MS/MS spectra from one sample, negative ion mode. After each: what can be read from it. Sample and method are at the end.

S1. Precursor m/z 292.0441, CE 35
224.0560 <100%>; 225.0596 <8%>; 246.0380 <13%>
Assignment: Ion formula probably C11H11NNaO7-. Another ion of the same compound would help confirm this. Estimated probability 0.80.
Fragment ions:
  224.0560 C10H10NO5-
  246.0380 C10H9NNaO5-

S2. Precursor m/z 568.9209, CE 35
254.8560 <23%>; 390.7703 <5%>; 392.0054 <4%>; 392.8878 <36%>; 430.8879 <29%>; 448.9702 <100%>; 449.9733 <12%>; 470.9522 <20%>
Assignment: Reads as inorganic or metal-containing ion. Estimated probability 0.65.

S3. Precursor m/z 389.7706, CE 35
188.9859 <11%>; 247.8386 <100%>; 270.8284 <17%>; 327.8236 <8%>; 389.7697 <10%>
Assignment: Reads as inorganic or metal-containing ion. Estimated probability 0.80.

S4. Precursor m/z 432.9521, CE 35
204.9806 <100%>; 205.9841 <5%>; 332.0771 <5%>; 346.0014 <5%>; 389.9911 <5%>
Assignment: Reads as inorganic or metal-containing ion. Estimated probability 0.80.

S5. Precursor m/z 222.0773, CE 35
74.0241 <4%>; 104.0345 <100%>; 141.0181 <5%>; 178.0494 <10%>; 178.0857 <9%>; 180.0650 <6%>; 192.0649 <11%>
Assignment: Likely phenylacetylserine, O=C(Cc1ccccc1)NC(CO)C(=O)O (C11H13NO4, [M-H]-). Class: Carboxylic acids and derivatives. Estimated probability 0.78.
Structure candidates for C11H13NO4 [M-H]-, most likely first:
  0.78 phenylacetylserine, O=C(Cc1ccccc1)NC(CO)C(=O)O
  0.22 none of these
Fragment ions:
  74.0241 C2H4NO2- glycinate
  104.0345 C3H6NO3-

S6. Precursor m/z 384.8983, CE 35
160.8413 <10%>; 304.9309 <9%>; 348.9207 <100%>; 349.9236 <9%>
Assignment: Reads as inorganic or metal-containing ion. Estimated probability 0.80.

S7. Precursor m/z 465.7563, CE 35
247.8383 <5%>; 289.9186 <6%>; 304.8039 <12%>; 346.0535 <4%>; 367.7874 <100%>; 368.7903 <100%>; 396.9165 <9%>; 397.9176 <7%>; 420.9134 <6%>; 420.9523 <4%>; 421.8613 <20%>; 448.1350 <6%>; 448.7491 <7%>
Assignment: Reads as inorganic or metal-containing ion. Estimated probability 0.80.

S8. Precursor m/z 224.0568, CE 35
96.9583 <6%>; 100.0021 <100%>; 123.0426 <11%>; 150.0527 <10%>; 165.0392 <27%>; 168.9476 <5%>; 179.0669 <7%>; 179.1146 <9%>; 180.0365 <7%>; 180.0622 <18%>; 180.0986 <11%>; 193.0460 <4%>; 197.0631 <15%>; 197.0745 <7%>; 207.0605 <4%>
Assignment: C10H10NO5-; most likely C10H11NO5 as [M-H]-. No structure assigned. Much of the strong signal is not assigned to this ion.

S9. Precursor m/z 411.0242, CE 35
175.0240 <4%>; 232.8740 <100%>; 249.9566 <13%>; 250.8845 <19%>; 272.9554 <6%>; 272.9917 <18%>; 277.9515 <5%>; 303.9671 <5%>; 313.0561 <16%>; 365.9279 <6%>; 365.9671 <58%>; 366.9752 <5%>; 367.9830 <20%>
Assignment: Reads as inorganic or metal-containing ion. Estimated probability 0.65.

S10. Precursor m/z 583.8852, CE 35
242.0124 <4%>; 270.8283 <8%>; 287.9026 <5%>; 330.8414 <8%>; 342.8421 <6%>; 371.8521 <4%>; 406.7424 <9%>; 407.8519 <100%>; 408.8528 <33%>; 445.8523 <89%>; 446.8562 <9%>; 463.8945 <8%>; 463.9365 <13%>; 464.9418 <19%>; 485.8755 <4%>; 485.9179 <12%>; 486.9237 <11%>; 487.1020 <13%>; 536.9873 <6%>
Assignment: Reads as inorganic or metal-containing ion. Estimated probability 0.65.

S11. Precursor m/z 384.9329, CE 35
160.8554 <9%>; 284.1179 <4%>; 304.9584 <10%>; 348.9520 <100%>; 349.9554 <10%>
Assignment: Reads as inorganic or metal-containing ion. Estimated probability 0.65.

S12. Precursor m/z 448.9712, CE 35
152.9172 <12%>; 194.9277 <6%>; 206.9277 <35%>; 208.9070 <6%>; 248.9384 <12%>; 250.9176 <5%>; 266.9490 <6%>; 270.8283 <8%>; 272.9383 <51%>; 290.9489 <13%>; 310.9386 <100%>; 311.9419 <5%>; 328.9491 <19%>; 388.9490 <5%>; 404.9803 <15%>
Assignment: Reads as inorganic or metal-containing ion. Estimated probability 0.80.

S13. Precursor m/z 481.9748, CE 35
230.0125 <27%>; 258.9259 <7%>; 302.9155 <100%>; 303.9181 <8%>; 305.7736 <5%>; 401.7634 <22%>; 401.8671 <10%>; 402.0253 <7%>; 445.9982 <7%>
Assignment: Reads as inorganic or metal-containing ion. Estimated probability 0.65.

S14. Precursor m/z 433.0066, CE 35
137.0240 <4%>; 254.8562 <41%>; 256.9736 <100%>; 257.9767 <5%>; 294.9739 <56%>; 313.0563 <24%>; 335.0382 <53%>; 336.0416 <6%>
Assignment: Reads as inorganic or metal-containing ion. Estimated probability 0.80.

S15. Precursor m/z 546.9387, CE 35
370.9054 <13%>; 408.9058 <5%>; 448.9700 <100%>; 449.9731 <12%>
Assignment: Reads as inorganic or metal-containing ion. Estimated probability 0.65.

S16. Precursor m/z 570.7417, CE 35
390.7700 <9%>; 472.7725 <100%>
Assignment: Reads as inorganic or metal-containing ion. Estimated probability 0.65.

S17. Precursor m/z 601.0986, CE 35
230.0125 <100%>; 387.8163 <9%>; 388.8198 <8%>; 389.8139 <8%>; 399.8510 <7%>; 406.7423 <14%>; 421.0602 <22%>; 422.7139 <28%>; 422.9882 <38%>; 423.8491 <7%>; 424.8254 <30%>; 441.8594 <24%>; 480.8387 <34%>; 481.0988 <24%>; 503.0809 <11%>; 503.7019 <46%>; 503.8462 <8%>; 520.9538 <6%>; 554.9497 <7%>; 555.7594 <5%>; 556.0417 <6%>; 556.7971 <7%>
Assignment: Reads as inorganic or metal-containing ion. Estimated probability 0.80.

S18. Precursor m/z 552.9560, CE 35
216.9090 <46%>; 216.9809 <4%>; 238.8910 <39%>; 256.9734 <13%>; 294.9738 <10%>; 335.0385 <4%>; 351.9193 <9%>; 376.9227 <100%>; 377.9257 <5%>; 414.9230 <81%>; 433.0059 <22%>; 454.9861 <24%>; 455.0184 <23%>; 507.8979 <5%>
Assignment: Reads as inorganic or metal-containing ion. Estimated probability 0.80.

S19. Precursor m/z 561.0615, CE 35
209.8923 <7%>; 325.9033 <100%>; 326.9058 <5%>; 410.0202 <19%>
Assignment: Reads as inorganic or metal-containing ion. Estimated probability 0.65.

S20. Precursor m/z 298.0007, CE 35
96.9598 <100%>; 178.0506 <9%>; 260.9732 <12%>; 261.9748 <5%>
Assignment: Reads as inorganic or metal-containing ion. Estimated probability 0.65.

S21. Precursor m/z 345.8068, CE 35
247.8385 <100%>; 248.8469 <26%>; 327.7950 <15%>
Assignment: Reads as inorganic or metal-containing ion. Estimated probability 0.80.

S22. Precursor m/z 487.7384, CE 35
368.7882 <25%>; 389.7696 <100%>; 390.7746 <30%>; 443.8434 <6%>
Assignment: Reads as inorganic or metal-containing ion. Estimated probability 0.80.
